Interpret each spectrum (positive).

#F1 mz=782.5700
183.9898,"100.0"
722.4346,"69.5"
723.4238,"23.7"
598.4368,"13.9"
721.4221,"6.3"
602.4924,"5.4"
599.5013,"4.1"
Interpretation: Best ion formula, uncertain: C44H81NO8P+. Much of the strong signal is not assigned to this ion. Retention 1164 s.

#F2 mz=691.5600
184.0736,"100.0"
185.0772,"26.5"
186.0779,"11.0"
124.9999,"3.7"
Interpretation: Likely inorganic or metal-containing ion. This scan alone may not settle the call. Estimated probability 0.51. Retention 1031 s.

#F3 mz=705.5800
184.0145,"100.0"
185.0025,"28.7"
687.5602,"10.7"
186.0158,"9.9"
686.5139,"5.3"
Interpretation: Best ion formula, uncertain: C40H82O7P+. This scan alone may not settle the call. Retention 1104 s.

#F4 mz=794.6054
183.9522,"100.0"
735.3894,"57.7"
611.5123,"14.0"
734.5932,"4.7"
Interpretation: Best ion formula, uncertain: C46H85NO7P+. Much of the strong signal is not assigned to this ion. Retention 1202 s.

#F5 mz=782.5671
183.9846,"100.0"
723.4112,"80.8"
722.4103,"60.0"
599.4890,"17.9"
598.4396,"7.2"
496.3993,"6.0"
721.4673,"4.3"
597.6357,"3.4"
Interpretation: Best ion formula, uncertain: C44H81NO8P+. This scan alone may not settle the call. Much of the strong signal is not assigned to this ion. Retention 1144 s.

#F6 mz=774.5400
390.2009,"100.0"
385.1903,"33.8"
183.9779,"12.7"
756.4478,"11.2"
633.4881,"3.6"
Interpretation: The ion is C45H77NO7P+. This scan alone may not settle the call. Retention 1190 s.

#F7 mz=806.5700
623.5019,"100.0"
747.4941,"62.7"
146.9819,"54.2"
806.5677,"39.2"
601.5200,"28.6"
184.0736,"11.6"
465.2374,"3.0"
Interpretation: Probably PC 36:3, C44H82NO8P, as [M+Na]+. Estimated probability 0.84. Retention 1156 s.
Assigned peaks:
m/z 806.5677 C44H82NNaO8P+ (precursor)
m/z 747.4941 C41H73NaO8P+
m/z 601.5200 C39H69O4+
m/z 146.9819 C2H5NaO4P+

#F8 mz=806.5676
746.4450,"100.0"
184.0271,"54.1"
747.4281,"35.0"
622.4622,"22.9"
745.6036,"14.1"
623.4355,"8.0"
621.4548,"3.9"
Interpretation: The ion is C46H81NO8P+. This scan alone may not settle the call. Much of the strong signal is not assigned to this ion. Retention 1060 s.

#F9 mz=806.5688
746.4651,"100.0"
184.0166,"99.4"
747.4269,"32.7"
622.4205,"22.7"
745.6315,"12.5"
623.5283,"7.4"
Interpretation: Best ion formula, uncertain: C46H81NO8P+. This scan alone may not settle the call. Much of the strong signal is not assigned to this ion. Retention 1069 s.

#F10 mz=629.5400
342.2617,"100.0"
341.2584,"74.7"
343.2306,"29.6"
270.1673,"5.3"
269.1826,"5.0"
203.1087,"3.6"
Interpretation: Best ion formula, uncertain: C41H71O4+. What was isolated is the M+2 isotope of that ion. Retention 1017 s.

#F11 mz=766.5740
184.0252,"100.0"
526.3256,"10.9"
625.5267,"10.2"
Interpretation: The ion is C44H81NO7P+. Retention 1188 s.

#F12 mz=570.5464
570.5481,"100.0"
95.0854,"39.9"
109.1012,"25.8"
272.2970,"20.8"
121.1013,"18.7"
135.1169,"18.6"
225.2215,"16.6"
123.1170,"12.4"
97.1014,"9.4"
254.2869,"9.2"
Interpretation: Best ion formula, uncertain: C35H72NO4+. This scan alone may not settle the call. Estimated probability 0.70. Retention 1195 s.
Assigned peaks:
m/z 570.5481 C35H72NO4+ (precursor)
m/z 225.2215 C15H29O+
m/z 135.1169 C10H15+
m/z 123.1170 C9H15+
m/z 121.1013 C9H13+
m/z 109.1012 C8H13+
m/z 97.1014 C7H13+
m/z 95.0854 C7H11+

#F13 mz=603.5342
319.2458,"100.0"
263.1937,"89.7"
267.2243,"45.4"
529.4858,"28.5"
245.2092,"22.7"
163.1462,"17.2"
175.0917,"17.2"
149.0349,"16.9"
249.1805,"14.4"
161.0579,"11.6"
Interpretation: Best ion formula, uncertain: C39H71O4+. This scan alone may not settle the call. Much of the strong signal is not assigned to this ion. Retention 1024 s.

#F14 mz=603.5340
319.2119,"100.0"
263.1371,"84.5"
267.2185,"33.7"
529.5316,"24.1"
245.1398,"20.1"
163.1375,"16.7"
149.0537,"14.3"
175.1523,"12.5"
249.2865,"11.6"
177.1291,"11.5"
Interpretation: The ion is C39H71O4+. This scan alone may not settle the call. Much of the strong signal is not assigned to this ion. Retention 1034 s.

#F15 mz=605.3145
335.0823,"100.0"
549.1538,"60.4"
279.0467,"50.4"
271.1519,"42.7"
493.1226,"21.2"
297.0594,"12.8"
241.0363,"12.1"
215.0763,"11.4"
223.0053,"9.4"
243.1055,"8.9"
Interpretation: The ion is C33H51O6P2+. This scan alone may not settle the call. Retention 1202 s.

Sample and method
Mass spectrometer: LTQ Velos ETD
Sample: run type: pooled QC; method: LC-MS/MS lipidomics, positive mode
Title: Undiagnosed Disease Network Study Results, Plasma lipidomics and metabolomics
